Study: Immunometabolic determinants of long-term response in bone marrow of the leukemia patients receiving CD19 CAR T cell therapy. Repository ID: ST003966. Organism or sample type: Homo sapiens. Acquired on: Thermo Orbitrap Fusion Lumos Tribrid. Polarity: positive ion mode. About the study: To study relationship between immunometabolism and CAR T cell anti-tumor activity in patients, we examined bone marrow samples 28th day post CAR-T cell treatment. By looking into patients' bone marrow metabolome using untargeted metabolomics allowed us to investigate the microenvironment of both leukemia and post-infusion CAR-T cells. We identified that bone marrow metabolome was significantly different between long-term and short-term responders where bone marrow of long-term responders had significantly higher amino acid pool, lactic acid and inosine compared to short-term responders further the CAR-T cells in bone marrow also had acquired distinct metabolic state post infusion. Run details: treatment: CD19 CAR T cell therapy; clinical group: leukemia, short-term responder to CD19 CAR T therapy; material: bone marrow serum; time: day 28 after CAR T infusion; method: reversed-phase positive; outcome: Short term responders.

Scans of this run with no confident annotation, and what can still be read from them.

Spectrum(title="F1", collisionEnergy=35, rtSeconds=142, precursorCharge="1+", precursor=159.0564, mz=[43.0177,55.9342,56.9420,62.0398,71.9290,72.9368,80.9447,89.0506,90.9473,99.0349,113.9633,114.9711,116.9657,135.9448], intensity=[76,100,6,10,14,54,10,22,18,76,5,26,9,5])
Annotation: Mass differences fit C2H4O2 to 99.0349. The spectrum may be mixed.

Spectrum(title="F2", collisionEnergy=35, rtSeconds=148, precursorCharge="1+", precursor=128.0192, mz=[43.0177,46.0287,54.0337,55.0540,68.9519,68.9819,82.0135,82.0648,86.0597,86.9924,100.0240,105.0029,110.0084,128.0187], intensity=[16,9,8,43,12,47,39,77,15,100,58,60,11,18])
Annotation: Mass differences fit H2O to 110.0084, CO to 100.0240, CH2O2 to 82.0135.

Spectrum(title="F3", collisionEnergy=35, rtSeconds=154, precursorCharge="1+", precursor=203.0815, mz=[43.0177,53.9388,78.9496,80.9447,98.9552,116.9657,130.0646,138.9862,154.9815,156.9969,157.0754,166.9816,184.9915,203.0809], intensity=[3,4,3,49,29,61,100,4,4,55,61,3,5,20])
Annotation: Tentative composition C11H11N2O2+. Much of the strong signal is not assigned to this ion.

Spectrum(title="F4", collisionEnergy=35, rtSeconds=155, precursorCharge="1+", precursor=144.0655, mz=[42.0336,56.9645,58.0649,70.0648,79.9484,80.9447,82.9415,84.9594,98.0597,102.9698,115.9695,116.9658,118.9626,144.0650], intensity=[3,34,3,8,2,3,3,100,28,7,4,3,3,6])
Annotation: Unassigned. The spectrum may be mixed.

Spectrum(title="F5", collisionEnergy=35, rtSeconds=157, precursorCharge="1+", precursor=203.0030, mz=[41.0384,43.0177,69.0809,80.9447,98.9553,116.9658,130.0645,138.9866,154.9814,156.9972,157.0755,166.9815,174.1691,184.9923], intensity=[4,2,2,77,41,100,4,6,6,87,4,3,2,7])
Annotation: Reads as inorganic or metal-containing ion. Estimated probability 0.80.

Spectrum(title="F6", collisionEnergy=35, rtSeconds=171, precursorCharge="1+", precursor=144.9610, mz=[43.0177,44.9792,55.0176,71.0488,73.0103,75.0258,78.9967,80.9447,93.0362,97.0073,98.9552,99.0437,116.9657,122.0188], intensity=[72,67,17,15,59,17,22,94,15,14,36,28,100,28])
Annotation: Mass differences fit CO to 116.9657, CH2O2 to 98.9552, CH2O2 + H2O to 80.9447. The spectrum may be mixed.

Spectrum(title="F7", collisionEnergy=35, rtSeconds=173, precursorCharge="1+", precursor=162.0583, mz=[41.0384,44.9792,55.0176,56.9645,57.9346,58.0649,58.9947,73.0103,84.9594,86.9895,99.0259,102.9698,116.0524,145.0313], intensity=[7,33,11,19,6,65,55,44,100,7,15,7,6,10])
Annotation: Likely formula C6H11NO2S ([M+H]+, ion C6H12NO2S+). Likely class: Carboxylic acids and derivatives. Estimated probability 0.91.
Ranked candidates for C6H11NO2S [M+H]+: 0.20 2-ethyl-1,3-thiazolidine-4-carboxylic acid, CCC1NC(C(=O)O)CS1; 0.20 CC1(C)NC(C(=O)O)CS1; 0.60 something else
Fragment ions: m/z 41.0384 C3H5+; m/z 44.9792 CHS+; m/z 55.0176 C3H3O+; m/z 58.0649 C3H8N+; m/z 58.9947 C2H3S+; m/z 73.0103 C3H5S+; m/z 86.9895 C3H3OS+; m/z 99.0259 C5H7S+; m/z 116.0524 C5H10NS+; m/z 145.0313 C6H9O2S+

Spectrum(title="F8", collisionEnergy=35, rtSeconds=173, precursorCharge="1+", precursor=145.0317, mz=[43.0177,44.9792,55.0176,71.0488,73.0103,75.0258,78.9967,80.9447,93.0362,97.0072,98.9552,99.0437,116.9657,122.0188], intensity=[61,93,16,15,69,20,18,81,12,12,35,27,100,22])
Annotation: The ion is C6H9O2S+. This ion alone may not settle the call. Estimated probability 0.96. The spectrum may be mixed.
Fragment ions: m/z 43.0177 C2H3O+; m/z 44.9792 CHS+; m/z 55.0176 C3H3O+; m/z 71.0488 C4H7O+; m/z 73.0103 C3H5S+; m/z 75.0258 C3H7S+; m/z 99.0437 C5H7O2+

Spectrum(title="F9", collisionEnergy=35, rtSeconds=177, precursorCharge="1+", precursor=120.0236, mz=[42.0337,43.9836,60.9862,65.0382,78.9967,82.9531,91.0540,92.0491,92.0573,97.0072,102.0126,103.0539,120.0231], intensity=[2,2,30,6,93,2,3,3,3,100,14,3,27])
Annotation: Mass differences fit H2O to 102.0126.

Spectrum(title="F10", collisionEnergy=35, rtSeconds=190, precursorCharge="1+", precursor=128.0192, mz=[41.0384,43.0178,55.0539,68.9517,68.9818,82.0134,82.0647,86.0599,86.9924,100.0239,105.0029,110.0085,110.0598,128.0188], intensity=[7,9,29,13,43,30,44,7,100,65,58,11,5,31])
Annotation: Mass differences fit H2O to 110.0085, CO to 100.0239, CH2O2 to 82.0134.

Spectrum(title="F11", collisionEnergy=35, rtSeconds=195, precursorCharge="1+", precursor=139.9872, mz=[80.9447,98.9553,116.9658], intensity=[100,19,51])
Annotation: Reads as inorganic or metal-containing ion. Estimated probability 0.80. The spectrum may be mixed.

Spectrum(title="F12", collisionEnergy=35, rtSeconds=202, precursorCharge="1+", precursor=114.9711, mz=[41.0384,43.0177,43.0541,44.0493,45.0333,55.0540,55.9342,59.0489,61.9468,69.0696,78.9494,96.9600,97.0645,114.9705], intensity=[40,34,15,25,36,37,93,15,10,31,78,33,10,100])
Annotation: Mass differences fit H2O to 96.9600, 2 H2O to 78.9494.

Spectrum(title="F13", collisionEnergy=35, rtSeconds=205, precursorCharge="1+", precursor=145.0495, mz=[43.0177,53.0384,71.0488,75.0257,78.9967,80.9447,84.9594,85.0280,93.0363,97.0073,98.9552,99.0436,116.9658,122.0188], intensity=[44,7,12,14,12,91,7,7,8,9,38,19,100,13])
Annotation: The ion is C6H9O4+. Much of the strong signal is not assigned to this ion. The spectrum may be mixed.

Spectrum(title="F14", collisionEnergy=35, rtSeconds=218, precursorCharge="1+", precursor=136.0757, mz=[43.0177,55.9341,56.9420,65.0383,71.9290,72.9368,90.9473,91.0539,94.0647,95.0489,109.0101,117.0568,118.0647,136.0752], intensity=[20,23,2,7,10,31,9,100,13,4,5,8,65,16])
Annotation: Mass differences fit H2O to 118.0647, CH3NO to 91.0539. The spectrum may be mixed.

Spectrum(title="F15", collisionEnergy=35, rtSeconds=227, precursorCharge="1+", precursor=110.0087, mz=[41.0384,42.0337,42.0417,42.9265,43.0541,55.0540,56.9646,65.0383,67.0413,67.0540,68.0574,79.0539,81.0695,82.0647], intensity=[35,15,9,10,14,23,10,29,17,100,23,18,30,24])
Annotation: No confident match or formula.

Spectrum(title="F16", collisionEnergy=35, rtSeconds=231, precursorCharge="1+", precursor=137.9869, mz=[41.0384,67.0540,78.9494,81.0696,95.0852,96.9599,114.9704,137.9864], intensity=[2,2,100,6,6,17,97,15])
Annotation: Not annotated.

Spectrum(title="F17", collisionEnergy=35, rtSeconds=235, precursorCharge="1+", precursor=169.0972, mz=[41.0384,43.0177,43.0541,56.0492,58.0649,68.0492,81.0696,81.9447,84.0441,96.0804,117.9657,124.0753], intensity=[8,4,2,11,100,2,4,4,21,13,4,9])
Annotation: Likely formula C8H12N2O2 ([M+H]+, ion C8H13N2O2+). Estimated probability 0.78.
Fragment ions: m/z 41.0384 C3H5+; m/z 56.0492 C3H6N+; m/z 58.0649 C3H8N+; m/z 84.0441 C4H6NO+; m/z 96.0804 C6H10N+; m/z 124.0753 C7H10NO+

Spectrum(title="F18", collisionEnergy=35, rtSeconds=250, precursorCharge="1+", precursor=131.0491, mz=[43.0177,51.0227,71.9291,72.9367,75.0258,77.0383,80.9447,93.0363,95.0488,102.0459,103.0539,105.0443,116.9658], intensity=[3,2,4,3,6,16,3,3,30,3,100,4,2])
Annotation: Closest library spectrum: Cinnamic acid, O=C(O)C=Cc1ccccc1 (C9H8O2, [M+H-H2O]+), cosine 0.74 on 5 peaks; too weak to name it. Mass differences fit CO to 103.0539.

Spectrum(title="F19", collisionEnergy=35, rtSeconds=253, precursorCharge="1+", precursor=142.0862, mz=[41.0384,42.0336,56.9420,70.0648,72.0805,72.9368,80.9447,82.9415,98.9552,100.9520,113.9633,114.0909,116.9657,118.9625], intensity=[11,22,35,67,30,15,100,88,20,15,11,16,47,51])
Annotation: The ion is C7H12NO2+. Much of the strong signal is not assigned to this ion. The spectrum may be mixed.

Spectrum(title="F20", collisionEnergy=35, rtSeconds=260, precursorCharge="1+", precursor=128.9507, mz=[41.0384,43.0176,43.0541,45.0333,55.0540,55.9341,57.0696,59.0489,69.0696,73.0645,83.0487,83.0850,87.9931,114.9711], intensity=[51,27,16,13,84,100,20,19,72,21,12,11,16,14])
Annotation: Tentative composition C2H3Cl2O2+. This spectrum alone may not be enough to confirm it. Much of the strong signal is not assigned to this ion.

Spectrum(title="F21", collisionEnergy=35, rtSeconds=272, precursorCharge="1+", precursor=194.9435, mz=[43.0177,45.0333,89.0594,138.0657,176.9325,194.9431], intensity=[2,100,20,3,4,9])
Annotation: Ranked ion formulas (unconfirmed): C6H5Cl2OS+ 0.10. The spectrum may be mixed.

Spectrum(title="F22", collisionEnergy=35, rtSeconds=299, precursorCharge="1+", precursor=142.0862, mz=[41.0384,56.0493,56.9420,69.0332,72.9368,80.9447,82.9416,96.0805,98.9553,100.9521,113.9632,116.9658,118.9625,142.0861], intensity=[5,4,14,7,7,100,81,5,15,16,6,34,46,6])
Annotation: Tentative composition C7H12NO2+. This spectrum alone may not be enough to confirm it. Much of the strong signal is not assigned to this ion. The spectrum may be mixed.

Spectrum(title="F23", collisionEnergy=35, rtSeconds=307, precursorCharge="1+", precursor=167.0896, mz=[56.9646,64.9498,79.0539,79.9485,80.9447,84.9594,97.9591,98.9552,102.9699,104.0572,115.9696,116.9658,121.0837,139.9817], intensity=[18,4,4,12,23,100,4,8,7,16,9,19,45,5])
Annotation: The ion is C9H12NO2+. The selected precursor is its M+1 isotope peak. The spectrum may be mixed.

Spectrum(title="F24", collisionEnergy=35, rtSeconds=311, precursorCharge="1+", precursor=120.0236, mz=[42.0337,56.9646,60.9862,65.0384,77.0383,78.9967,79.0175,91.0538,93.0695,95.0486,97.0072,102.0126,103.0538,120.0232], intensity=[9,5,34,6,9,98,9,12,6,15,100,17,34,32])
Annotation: Mass differences fit H2O to 102.0126.

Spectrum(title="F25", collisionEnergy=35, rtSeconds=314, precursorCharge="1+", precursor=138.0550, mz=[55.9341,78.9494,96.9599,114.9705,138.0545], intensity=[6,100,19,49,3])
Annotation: The ion is C7H8NO2+. May be an in-source fragment. Much of the strong signal is not assigned to this ion. The spectrum may be mixed.

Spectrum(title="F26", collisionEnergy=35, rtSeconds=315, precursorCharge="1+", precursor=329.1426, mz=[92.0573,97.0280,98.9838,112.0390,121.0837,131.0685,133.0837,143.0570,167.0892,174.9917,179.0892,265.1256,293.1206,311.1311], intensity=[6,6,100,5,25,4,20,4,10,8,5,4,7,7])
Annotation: Mass differences fit C6H10O5 to 167.0892.

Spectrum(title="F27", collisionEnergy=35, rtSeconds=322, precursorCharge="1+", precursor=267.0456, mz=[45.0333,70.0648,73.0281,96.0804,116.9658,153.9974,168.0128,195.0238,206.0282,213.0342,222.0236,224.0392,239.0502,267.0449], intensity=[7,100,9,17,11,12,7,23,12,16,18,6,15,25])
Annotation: Ranked ion formulas (unconfirmed): C7H11N2O9+ 0.78. If right, neutral C7H10N2O9, [M+H]+. Under C7H11N2O9+: fragments: 239.0502 C6H11N2O8+, 224.0392 C6H10NO8+, 222.0236 C6H8NO8+, 213.0342 C4H9N2O8+, 206.0282 C6H8NO7+, 195.0238 C4H7N2O7+, 168.0128 C3H6NO7+, 153.9974 C2H4NO7+, 73.0281 C3H5O2+, 70.0648 C4H8N+, 45.0333 C2H5O+. Mass differences fit CO to 239.0502, CH3NO to 222.0236.

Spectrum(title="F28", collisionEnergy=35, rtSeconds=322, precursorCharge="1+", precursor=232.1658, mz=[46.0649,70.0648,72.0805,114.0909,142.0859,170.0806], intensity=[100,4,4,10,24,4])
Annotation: Ranked ion formulas (unconfirmed): C10H22N3O3+ 0.87. If right, neutral C10H21N3O3, [M+H]+. Under C10H22N3O3+: main product ions: 142.0859 C7H12NO2+, 114.0909 C6H12NO+, 72.0805 C4H10N+, 46.0649 C2H8N+.

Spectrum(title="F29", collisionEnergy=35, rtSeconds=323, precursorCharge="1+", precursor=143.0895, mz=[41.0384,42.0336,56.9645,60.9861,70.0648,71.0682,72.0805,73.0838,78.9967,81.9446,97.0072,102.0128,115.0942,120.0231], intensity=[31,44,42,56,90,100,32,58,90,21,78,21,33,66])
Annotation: The ion is C7H12NO2+. The selected precursor is its M+1 isotope peak. The spectrum may be mixed.
